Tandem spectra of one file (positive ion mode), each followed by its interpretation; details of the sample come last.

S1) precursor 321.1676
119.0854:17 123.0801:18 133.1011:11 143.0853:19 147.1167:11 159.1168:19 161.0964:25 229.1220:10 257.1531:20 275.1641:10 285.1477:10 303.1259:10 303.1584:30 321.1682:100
Ion C18H25O5+, likely [M+H]+ of C18H24O5; structure open. Estimated probability 0.87. Observed at 6.7 min.
Peak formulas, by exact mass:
  321.1682 = C18H25O5+ (precursor)
  303.1584 = C18H23O4+ (H2O lost)
  285.1477 = C18H21O3+ (2 H2O lost)
  275.1641 = C17H23O3+ (CH2O2 lost)
  257.1531 = C17H21O2+ (CH2O2 + H2O lost)
  229.1220 = C15H17O2+ (C3H8O3 lost)
  161.0964 = C11H13O+
  159.1168 = C12H15+
  147.1167 = C11H15+
  143.0853 = C11H11+
  133.1011 = C10H13+
  123.0801 = C8H11O+
  119.0854 = C9H11+

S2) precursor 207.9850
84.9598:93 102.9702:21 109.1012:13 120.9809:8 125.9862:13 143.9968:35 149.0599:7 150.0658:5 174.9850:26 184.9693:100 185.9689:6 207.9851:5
Likely inorganic or metal-containing ion. Estimated probability 0.80. Observed at 6.7 min.

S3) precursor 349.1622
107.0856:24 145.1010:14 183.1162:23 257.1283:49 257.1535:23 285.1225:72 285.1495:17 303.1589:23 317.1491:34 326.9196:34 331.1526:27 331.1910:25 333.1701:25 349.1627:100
Best ion formula, uncertain: C19H25O6+. This scan alone may not settle the call. Estimated probability 0.82. Observed at 6.8 min.
Peak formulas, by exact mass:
  349.1627 = C19H25O6+ (precursor)
  303.1589 = C18H23O4+ (CH2O2 lost)
  285.1495 = C18H21O3+ (CH2O2 + H2O lost)
  257.1535 = C17H21O2+ (C2H4O4 lost)
  183.1162 = C14H15+
  145.1010 = C11H13+
  107.0856 = C8H11+

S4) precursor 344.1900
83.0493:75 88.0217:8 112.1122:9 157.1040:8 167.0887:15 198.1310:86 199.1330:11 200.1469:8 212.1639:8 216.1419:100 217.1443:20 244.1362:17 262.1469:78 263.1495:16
Ion C17H30NO4S+, likely [M+H]+ of C17H29NO4S; structure open. Estimated probability 0.85. Observed at 6.7 min.
Peak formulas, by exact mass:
  262.1469 = C12H24NO3S+ (C5H6O lost)
  244.1362 = C12H22NO2S+
  216.1419 = C11H22NOS+
  212.1639 = C12H22NO2+
  200.1469 = C11H22NS+
  198.1310 = C11H20NS+
  167.0887 = C10H15S+
  157.1040 = C9H17S+
  112.1122 = C7H14N+
  88.0217 = C3H6NS+
  83.0493 = C5H7O+

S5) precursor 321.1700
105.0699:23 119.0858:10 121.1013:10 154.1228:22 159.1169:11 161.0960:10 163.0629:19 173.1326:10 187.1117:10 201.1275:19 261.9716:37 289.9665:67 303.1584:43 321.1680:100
Ion C18H25O5+, likely [M+H]+ of C18H24O5; structure open. This scan alone may not settle the call. Estimated probability 0.76. Observed at 6.9 min.
Peak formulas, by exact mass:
  321.1680 = C18H25O5+ (precursor)
  303.1584 = C18H23O4+ (H2O lost)
  201.1275 = C14H17O+
  187.1117 = C13H15O+
  173.1326 = C13H17+
  161.0960 = C11H13O+
  159.1169 = C12H15+
  121.1013 = C9H13+
  119.0858 = C9H11+
  105.0699 = C8H9+

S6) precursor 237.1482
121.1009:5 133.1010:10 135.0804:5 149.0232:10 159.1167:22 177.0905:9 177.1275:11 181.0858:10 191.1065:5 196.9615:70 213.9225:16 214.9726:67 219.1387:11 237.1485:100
Ion C14H21O3+, likely [M+H]+ of C14H20O3; structure open. Observed at 6.6 min.

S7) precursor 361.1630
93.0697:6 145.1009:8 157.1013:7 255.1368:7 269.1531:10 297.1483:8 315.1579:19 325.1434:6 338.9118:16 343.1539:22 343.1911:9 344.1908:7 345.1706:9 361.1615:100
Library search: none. No confident formula. Mass differences fit H2O to 343.1539, 2 H2O to 325.1434, CH2O2 to 315.1579, CH2O2 + H2O to 297.1483. Fragments with one fitting formula: 157.1013 C12H13+, 145.1009 C11H13+, 93.0697 C7H9+. Observed at 6.7 min.

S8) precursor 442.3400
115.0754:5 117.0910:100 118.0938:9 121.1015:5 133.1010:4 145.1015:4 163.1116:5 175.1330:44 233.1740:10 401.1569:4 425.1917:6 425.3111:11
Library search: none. No confident formula. Fragments with one fitting formula: 121.1015 C9H13+, 117.0910 C6H13O2+. Observed at 6.9 min.

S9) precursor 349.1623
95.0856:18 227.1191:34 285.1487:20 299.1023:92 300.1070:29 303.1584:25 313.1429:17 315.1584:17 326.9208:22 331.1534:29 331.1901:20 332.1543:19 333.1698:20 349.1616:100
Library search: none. No confident formula. Mass differences fit H2O to 331.1534, 2 H2O to 313.1429, CH2O2 to 303.1584. Fragments with one fitting formula: 95.0856 C7H11+. Observed at 6.6 min.

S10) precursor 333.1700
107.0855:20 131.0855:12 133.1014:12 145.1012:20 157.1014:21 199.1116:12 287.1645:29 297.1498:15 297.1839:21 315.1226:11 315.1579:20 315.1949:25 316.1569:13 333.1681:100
Best ion formula, uncertain: C19H25O5+. Estimated probability 0.82. Observed at 6.6 min.
Peak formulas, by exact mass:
  333.1681 = C19H25O5+ (precursor)
  315.1579 = C19H23O4+ (H2O lost)
  297.1498 = C19H21O3+ (2 H2O lost)
  287.1645 = C18H23O3+ (CH2O2 lost)
  199.1116 = C14H15O+
  157.1014 = C12H13+
  145.1012 = C11H13+
  133.1014 = C10H13+
  131.0855 = C10H11+
  107.0855 = C8H11+

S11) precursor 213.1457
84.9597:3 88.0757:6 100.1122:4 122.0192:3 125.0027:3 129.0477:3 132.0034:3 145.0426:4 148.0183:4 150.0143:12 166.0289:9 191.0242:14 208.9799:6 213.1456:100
Ion formula C10H22NaO3+; adduct and structure open. This ion alone may not settle the call. Observed at 6.9 min.

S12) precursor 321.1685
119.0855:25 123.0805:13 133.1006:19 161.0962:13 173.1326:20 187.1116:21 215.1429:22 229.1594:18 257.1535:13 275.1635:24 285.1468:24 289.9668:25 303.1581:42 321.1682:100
Ion C18H25O5+, likely [M+H]+ of C18H24O5; structure open. Estimated probability 0.84. Observed at 6.8 min.
Peak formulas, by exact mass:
  321.1682 = C18H25O5+ (precursor)
  303.1581 = C18H23O4+ (H2O lost)
  275.1635 = C17H23O3+ (CH2O2 lost)
  257.1535 = C17H21O2+ (CH2O2 + H2O lost)
  229.1594 = C16H21O+ (C2H4O4 lost)
  215.1429 = C15H19O+
  187.1116 = C13H15O+
  173.1326 = C13H17+
  161.0962 = C11H13O+
  133.1006 = C10H13+
  123.0805 = C8H11O+
  119.0855 = C9H11+

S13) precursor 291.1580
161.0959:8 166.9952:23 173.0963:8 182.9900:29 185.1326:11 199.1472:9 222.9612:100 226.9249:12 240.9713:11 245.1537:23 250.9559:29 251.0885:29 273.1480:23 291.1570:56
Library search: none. No confident formula. Mass differences fit H2O to 273.1480, CH2O2 to 245.1537. Observed at 6.8 min.

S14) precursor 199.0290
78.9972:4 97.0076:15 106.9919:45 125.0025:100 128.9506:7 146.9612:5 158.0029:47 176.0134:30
Likely inorganic or metal-containing ion. This scan alone may not settle the call. Estimated probability 0.78. Observed at 6.9 min.

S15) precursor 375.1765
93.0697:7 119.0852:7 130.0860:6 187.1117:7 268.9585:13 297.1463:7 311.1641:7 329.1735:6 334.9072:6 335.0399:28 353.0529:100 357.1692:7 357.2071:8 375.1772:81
Best ion formula, uncertain: C19H28NaO6+. This scan alone may not settle the call. Observed at 6.9 min.

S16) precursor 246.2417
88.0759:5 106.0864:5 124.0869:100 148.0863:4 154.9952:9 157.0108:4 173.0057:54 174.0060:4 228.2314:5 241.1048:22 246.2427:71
Ion formula C14H32NO2+; adduct and structure open. Observed at 6.9 min.

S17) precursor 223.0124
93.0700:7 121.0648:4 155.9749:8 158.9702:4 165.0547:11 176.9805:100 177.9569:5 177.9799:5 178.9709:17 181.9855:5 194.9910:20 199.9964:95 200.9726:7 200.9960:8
Likely metal adduct ion. Estimated probability 0.56. Observed at 6.8 min.

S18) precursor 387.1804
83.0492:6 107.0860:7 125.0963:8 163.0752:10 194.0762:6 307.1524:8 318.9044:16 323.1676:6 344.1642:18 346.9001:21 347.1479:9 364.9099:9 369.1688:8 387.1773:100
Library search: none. No confident formula. Fragments with one fitting formula: 125.0963 C8H13O+, 107.0860 C8H11+, 83.0492 C5H7O+. Observed at 6.7 min.

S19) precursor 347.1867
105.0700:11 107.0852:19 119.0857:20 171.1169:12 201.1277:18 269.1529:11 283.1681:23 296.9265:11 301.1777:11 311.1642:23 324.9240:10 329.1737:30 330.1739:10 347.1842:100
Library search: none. No confident formula. Fragments with one fitting formula: 171.1169 C13H15+, 119.0857 C9H11+, 107.0852 C8H11+, 105.0700 C8H9+. Observed at 6.7 min.

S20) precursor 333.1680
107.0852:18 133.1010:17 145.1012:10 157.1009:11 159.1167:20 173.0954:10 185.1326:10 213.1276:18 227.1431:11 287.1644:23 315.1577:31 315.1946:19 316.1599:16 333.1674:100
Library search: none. No confident formula. Mass differences fit H2O to 315.1577. Fragments with one fitting formula: 159.1167 C12H15+, 157.1009 C12H13+, 145.1012 C11H13+, 133.1010 C10H13+, 107.0852 C8H11+. Observed at 6.8 min.

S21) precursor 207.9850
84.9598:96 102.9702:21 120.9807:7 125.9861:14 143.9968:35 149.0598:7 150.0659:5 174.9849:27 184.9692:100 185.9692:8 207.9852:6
Likely inorganic or metal-containing ion. Estimated probability 0.80. Observed at 6.8 min.

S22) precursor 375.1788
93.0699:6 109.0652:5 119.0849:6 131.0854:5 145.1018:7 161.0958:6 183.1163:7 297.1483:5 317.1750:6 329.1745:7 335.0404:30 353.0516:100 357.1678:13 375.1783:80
Ion formula C21H27O6+; adduct and structure open. This scan alone may not settle the call. Observed at 6.8 min.

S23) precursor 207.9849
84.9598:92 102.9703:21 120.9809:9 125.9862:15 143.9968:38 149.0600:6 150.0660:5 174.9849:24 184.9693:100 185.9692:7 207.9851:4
Likely inorganic or metal-containing ion. Estimated probability 0.80. Observed at 6.6 min.

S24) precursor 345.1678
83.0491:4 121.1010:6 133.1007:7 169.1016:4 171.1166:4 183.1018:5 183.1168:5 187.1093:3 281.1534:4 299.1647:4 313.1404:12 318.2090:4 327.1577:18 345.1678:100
Best ion formula, uncertain: C20H25O5+. This scan alone may not settle the call. Estimated probability 0.90. Observed at 6.8 min.
Peak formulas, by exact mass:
  345.1678 = C20H25O5+ (precursor)
  327.1577 = C20H23O4+ (H2O lost)
  299.1647 = C19H23O3+ (CH2O2 lost)
  281.1534 = C19H21O2+ (CH2O2 + H2O lost)
  183.1168 = C14H15+
  183.1018 = C10H15O3+
  171.1166 = C13H15+
  169.1016 = C13H13+
  133.1007 = C10H13+
  121.1010 = C9H13+
  83.0491 = C5H7O+

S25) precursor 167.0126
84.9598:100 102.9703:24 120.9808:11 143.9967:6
Likely inorganic or metal-containing ion. Estimated probability 0.80. Observed at 6.6 min.

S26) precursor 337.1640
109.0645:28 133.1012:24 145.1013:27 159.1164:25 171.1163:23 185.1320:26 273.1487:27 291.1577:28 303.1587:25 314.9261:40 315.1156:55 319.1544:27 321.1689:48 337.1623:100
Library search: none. No confident formula. Mass differences fit H2O to 319.1544, CH2O2 + H2O to 273.1487. Fragments with one fitting formula: 171.1163 C13H15+, 159.1164 C12H15+, 145.1013 C11H13+, 133.1012 C10H13+. Observed at 6.6 min.

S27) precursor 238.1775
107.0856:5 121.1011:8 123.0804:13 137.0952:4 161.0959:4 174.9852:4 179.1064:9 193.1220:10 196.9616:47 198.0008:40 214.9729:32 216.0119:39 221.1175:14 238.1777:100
Best ion formula, uncertain: C12H25NNaO2+. This scan alone may not settle the call. Much of the strong signal is not assigned to this ion. Observed at 6.7 min.

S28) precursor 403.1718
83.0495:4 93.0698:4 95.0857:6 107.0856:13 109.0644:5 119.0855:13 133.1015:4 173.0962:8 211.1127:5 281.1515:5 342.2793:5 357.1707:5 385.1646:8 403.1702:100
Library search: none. No confident formula. Fragments with one fitting formula: 133.1015 C10H13+, 119.0855 C9H11+, 107.0856 C8H11+, 95.0857 C7H11+, 93.0698 C7H9+, 83.0495 C5H7O+. Observed at 6.6 min.

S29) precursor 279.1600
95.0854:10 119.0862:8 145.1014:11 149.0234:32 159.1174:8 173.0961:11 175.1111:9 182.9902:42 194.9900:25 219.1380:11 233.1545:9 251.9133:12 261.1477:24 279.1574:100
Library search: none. No confident formula. Mass differences fit CH2O2 to 233.1545. Fragments with one fitting formula: 159.1174 C12H15+, 145.1014 C11H13+, 119.0862 C9H11+, 95.0854 C7H11+. Observed at 6.7 min.

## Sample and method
Source given for the study: environmental samples
Instrument: Q Exactive
Preparation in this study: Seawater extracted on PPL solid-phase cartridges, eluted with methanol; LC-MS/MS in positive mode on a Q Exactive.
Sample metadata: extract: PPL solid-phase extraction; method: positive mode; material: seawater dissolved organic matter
Dataset: Marine DOM Hawaii K-Bay Survey
